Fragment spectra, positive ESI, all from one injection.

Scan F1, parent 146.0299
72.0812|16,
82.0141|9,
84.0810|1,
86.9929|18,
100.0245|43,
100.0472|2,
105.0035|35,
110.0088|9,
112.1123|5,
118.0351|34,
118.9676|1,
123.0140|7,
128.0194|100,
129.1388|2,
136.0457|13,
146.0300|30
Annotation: Probably not a sample metabolite as such: magnesium adduct ion, MgC3H8NO4+. Observed at 0.8 min.

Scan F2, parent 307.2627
79.0546|14 C6H7+,
81.0702|100 C6H9+,
83.0857|7 C6H11+,
93.0701|12 C7H9+,
95.0857|85 C7H11+,
107.0857|14 C8H11+,
109.1014|59 C8H13+,
121.1011|15 C9H13+,
123.1170|34 C9H15+,
131.0858|7 C10H11+,
133.1013|8 C10H13+,
135.1170|13 C10H15+,
137.1321|12 C10H17+,
145.1013|6 C11H13+,
149.1328|7 C11H17+,
161.1331|8 C12H17+,
163.1489|7 C12H19+,
173.1329|7,
187.1489|6,
243.2105|18 C18H27+ (loss of C2H8O2),
261.2214|19 C18H29O+ (loss of C2H6O),
307.2631|32 C20H35O2+ precursor
Annotation: C20H35O2+; most likely C20H34O2 as [M+H]+. No structure assigned. Observed at 0.7 min.

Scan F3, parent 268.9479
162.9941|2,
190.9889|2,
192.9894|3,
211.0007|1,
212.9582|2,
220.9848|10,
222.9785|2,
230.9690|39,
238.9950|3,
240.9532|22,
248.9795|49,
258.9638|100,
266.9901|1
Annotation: Reads as inorganic or metal-containing ion. Observed at 0.9 min.

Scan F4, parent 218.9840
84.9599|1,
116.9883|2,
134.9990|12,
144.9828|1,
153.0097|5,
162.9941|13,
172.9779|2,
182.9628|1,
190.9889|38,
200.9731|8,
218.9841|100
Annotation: Probably not a sample metabolite as such: calcium adduct ion, CaC8H5NO4+. Observed at 0.8 min.

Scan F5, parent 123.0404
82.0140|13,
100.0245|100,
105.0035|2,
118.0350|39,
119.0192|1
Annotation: Probably not a sample metabolite as such: magnesium adduct ion, MgC4H7N2O+. Observed at 0.8 min.

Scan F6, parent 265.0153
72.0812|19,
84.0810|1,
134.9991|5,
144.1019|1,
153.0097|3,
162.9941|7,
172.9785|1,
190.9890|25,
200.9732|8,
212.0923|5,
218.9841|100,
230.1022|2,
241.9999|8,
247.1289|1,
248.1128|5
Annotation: Reads as metal adduct ion. Observed at 0.8 min.

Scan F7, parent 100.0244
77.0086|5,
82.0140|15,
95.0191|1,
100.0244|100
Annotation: Probably not a sample metabolite as such: magnesium adduct ion, MgC2H6NO2+. Observed at 0.8 min.

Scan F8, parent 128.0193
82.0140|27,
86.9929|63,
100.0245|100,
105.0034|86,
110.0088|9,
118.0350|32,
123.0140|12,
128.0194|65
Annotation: Probably not a sample metabolite as such: magnesium adduct ion, MgC3H6NO3+. Observed at 0.8 min.

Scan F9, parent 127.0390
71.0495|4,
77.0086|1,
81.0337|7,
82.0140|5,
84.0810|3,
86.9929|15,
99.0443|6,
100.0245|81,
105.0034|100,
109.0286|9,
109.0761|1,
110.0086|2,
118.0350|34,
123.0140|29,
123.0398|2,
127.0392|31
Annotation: Tentative composition C6H7O3+. Some main peaks are unassigned, so the spectrum may be mixed. Observed at 0.9 min.

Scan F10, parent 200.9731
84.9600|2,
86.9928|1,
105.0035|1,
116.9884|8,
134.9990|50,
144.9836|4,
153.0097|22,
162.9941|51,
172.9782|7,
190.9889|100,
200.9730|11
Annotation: Probably not a sample metabolite as such: calcium adduct ion, CaC8H3NO3+. Observed at 0.8 min.

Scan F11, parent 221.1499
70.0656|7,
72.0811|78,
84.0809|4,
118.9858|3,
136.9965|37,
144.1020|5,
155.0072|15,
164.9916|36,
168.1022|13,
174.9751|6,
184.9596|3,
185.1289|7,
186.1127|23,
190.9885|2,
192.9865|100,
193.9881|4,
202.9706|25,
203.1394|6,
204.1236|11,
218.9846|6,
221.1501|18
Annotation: C9H21N2O4+; most likely C9H20N2O4 as [M+H]+. No structure assigned. Observed at 0.9 min.

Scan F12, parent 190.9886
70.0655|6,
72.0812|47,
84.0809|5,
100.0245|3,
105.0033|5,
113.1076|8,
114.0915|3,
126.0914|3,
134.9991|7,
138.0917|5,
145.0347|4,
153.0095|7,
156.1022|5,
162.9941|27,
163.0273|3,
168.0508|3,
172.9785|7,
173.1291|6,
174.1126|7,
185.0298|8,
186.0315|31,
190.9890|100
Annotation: Mass differences fit H2O to 172.9785, CO to 162.9941. No confident formula. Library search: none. Observed at 0.8 min.

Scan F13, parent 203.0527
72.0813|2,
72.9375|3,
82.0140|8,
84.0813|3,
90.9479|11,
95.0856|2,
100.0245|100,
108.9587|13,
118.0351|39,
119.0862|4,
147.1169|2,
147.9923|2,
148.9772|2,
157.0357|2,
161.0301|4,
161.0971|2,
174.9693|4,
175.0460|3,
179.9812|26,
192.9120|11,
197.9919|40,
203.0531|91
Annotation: Tentative composition C6H12NaO6+. Another ion of the same compound would help confirm this. Some main peaks are unassigned, so the spectrum may be mixed. Observed at 0.8 min.

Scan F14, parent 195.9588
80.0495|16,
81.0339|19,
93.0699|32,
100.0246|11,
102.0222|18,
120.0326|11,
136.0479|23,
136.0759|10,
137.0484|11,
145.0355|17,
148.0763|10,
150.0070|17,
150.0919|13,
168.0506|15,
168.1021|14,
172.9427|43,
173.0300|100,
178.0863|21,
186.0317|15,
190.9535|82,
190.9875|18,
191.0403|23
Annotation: No confident formula. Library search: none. Observed at 0.8 min.

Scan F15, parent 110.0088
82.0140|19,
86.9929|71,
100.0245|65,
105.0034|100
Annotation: Probably not a sample metabolite as such: magnesium adduct ion, MgC3H4NO2+. Observed at 0.8 min.

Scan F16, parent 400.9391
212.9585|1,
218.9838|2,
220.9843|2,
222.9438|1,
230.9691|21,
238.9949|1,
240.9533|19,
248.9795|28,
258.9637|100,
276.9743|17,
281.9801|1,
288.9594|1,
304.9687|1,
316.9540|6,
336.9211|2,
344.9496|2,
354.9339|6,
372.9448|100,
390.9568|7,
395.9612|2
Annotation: Reads as inorganic or metal-containing ion. Observed at 0.8 min.

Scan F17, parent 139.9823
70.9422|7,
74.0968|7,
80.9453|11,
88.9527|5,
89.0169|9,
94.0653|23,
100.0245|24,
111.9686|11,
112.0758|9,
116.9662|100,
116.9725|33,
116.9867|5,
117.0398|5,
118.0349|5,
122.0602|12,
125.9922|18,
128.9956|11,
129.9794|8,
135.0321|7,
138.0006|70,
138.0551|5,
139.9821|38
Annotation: Reads as inorganic or metal-containing ion. A better scan would help confirm this. Observed at 0.8 min.

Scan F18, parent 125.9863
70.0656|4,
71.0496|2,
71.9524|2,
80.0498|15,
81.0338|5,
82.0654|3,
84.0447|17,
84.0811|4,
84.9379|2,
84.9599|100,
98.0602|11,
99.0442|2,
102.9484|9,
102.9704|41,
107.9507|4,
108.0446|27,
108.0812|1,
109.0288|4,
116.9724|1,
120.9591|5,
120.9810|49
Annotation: Probably not a sample metabolite as such: calcium adduct ion, CaC3H4NO2+. Observed at 0.8 min.

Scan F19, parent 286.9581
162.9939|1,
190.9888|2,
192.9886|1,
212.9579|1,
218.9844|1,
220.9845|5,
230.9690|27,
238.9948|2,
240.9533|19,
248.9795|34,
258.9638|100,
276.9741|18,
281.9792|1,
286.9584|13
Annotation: Reads as inorganic or metal-containing ion. Observed at 0.8 min.

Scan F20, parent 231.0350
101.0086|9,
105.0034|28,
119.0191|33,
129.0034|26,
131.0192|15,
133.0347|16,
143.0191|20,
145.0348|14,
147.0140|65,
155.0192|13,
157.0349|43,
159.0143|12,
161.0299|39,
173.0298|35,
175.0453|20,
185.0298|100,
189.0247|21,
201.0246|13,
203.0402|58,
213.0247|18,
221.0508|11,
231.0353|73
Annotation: Mass differences fit CO to 203.0402, C2H2O to 189.0247, CH2O2 to 185.0298, C2H2O3 to 157.0349. No confident formula. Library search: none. Observed at 0.8 min.

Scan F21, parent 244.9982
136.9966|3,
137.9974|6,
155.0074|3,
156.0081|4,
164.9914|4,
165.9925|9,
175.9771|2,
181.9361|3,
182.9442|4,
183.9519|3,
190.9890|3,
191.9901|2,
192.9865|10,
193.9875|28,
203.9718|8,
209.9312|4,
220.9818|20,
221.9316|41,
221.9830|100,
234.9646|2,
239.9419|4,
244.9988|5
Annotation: Reads as inorganic or metal-containing ion. Observed at 0.8 min.

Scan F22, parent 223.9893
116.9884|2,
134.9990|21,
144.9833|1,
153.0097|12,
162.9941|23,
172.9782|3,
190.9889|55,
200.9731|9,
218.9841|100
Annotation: Reads as metal adduct ion. Observed at 0.8 min.

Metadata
Study organism: Solanum lycopersicum
MS platform: Q Exactive
Study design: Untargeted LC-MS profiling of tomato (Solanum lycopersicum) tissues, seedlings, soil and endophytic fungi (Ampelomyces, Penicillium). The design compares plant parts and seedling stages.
Extract: methanol-water (1:1)
Method: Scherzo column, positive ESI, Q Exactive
Study: Tomato Endophyte Positive Mode
Tags: Tomato, Endophyte
